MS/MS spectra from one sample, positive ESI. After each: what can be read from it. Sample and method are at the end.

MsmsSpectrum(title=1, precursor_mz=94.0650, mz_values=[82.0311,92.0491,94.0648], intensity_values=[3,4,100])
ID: Composition C6H8N+; not identified further. This scan alone may not settle the call. RT = 14.5 min

MsmsSpectrum(title=2, precursor_mz=102.1278, mz_values=[46.0652,53.0139,53.9966,56.0491,58.0649,59.0598,59.0682,60.0636,60.0798,72.0797,72.0892,74.0971,75.0995,102.1279], intensity_values=[9,1,1,1,49,14,3,1,1,4,1,15,2,100], assignment=["C2H8N+ (C4H8 lost)","","","","C3H8N+ (C3H8 lost)","","","","","C4H10N+ (C2H6 lost)","","C4H12N+ (C2H4 lost)","","precursor"])
ID: Likely Triethylamine, CCN(CC)CC (C6H15N, [M+H]+). Class: Organonitrogen compounds. Confidence 0.82. RT = 14.5 min.
Ranked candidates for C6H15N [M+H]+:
Triethylamine, CCN(CC)CC: 0.82
other: 0.18

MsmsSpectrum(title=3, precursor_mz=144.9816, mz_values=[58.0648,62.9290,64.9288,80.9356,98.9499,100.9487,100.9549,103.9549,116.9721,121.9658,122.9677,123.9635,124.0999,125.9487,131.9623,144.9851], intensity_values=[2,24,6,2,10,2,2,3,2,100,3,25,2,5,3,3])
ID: Likely inorganic or metal-containing ion. Confidence 0.80. RT = 14.6 min

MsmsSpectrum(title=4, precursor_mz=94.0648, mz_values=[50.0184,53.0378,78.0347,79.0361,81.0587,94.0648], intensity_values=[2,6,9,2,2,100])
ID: Composition C6H8N+; not identified further. RT = 14.5 min

MsmsSpectrum(title=5, precursor_mz=102.1277, mz_values=[46.0319,46.0649,58.0649,59.0604,60.0574,70.0138,72.0795,73.0838,74.0966,75.0910,75.0993,98.9481,100.1130,102.1278], intensity_values=[1,13,40,13,2,1,3,1,21,1,1,1,1,100], assignment=["","C2H8N+ (C4H8 lost)","C3H8N+ (C3H8 lost)","","","","","","C4H12N+ (C2H4 lost)","","","","","precursor"])
ID: Likely Triethylamine, CCN(CC)CC (C6H15N, [M+H]+). Class: Organonitrogen compounds. Confidence 0.82. RT = 14.6 min.
Ranked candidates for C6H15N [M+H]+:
Triethylamine, CCN(CC)CC: 0.82
other: 0.18

MsmsSpectrum(title=6, precursor_mz=102.1276, mz_values=[46.0640,56.9552,58.0648,59.0607,60.0453,60.0627,72.0813,74.0963,102.1279], intensity_values=[8,1,50,11,2,1,7,21,100], assignment=["C2H8N+ (C4H8 lost)","","C3H8N+ (C3H8 lost)","","","","C4H10N+ (C2H6 lost)","C4H12N+ (C2H4 lost)","precursor"])
ID: Likely Triethylamine, CCN(CC)CC (C6H15N, [M+H]+). Class: Organonitrogen compounds. Confidence 0.82. RT = 14.5 min.
Ranked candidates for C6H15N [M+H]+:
Triethylamine, CCN(CC)CC: 0.82
other: 0.18

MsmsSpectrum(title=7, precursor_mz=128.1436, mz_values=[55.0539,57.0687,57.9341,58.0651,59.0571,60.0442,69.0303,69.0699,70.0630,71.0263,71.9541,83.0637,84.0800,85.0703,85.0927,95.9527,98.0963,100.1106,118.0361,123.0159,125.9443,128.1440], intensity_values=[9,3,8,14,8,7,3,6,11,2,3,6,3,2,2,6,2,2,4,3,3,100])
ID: Tentative composition C8H18N+. RT = 14.5 min

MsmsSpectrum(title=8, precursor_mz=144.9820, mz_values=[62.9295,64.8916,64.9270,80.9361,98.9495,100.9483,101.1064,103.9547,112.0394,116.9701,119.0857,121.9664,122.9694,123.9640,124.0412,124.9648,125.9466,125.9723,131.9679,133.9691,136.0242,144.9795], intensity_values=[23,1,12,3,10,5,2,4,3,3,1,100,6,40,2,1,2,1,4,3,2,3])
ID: Likely inorganic or metal-containing ion. Confidence 0.80. RT = 14.6 min

MsmsSpectrum(title=9, precursor_mz=102.1278, mz_values=[44.9076,46.0645,58.0422,58.0648,59.0601,59.0689,60.0634,72.0811,74.0962,75.1002,102.1278], intensity_values=[1,8,1,36,10,1,1,5,21,1,100], assignment=["","C2H8N+ (C4H8 lost)","","C3H8N+ (C3H8 lost)","","","","C4H10N+ (C2H6 lost)","C4H12N+ (C2H4 lost)","","precursor"])
ID: Likely Triethylamine, CCN(CC)CC (C6H15N, [M+H]+). Class: Organonitrogen compounds. Confidence 0.82. RT = 14.6 min.
Ranked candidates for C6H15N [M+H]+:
Triethylamine, CCN(CC)CC: 0.82
other: 0.18

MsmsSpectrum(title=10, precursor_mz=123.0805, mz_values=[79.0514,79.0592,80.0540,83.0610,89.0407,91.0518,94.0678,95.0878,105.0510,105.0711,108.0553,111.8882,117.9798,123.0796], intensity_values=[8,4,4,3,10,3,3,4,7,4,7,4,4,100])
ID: Tentative composition C8H11O+. RT = 14.5 min

MsmsSpectrum(title=11, precursor_mz=102.1277, mz_values=[45.9863,46.0651,58.0649,59.0603,59.0695,72.0715,72.0799,73.0848,74.0964,75.0989,102.1278], intensity_values=[1,7,37,8,1,1,2,1,14,1,100], assignment=["","C2H8N+ (C4H8 lost)","C3H8N+ (C3H8 lost)","","","","C4H10N+ (C2H6 lost)","","C4H12N+ (C2H4 lost)","","precursor"])
ID: Likely Triethylamine, CCN(CC)CC (C6H15N, [M+H]+). Class: Organonitrogen compounds. Confidence 0.82. RT = 14.6 min.
Ranked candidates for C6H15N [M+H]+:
Triethylamine, CCN(CC)CC: 0.82
other: 0.18

MsmsSpectrum(title=12, precursor_mz=102.1276, mz_values=[46.0646,51.9915,55.0538,58.0651,58.9472,59.0602,59.0675,59.9302,72.0791,74.0961,75.0437,79.9363,102.1278], intensity_values=[9,1,1,37,1,8,1,1,3,13,1,1,100], assignment=["C2H8N+ (C4H8 lost)","","","C3H8N+ (C3H8 lost)","","","","","","C4H12N+ (C2H4 lost)","","","precursor"])
ID: Likely Triethylamine, CCN(CC)CC (C6H15N, [M+H]+). Class: Organonitrogen compounds. Confidence 0.82. RT = 14.5 min.
Ranked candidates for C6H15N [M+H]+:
Triethylamine, CCN(CC)CC: 0.82
other: 0.18

MsmsSpectrum(title=13, precursor_mz=102.1276, mz_values=[45.0465,46.0652,57.9314,58.0649,59.0604,59.0687,60.0555,72.0564,72.0804,74.0965,74.9366,75.0990,91.0318,91.0440,102.1279], intensity_values=[1,10,1,50,14,2,1,3,8,19,1,1,3,1,100], assignment=["","C2H8N+ (C4H8 lost)","","C3H8N+ (C3H8 lost)","","","","","C4H10N+ (C2H6 lost)","C4H12N+ (C2H4 lost)","","","","","precursor"])
ID: Likely Triethylamine, CCN(CC)CC (C6H15N, [M+H]+). Class: Organonitrogen compounds. Confidence 0.82. RT = 14.5 min.
Ranked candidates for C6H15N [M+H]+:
Triethylamine, CCN(CC)CC: 0.82
other: 0.18

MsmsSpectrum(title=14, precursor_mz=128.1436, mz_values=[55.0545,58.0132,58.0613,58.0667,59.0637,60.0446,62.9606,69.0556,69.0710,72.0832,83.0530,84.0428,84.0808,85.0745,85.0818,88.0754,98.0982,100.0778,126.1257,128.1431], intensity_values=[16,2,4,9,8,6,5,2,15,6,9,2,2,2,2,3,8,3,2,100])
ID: Ion C8H18N+, likely [M+H]+ of C8H17N; structure open. RT = 14.6 min

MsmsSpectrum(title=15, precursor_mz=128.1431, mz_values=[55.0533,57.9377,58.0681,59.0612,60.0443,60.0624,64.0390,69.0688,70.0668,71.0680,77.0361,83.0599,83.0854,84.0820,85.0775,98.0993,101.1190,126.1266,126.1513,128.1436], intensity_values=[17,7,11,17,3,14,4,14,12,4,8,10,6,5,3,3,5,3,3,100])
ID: Composition C8H18N+; not identified further. This scan alone may not settle the call. RT = 14.6 min

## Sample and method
Source: Dictyotales
MS platform: UHPLC-ESI-MS qTof
Preparation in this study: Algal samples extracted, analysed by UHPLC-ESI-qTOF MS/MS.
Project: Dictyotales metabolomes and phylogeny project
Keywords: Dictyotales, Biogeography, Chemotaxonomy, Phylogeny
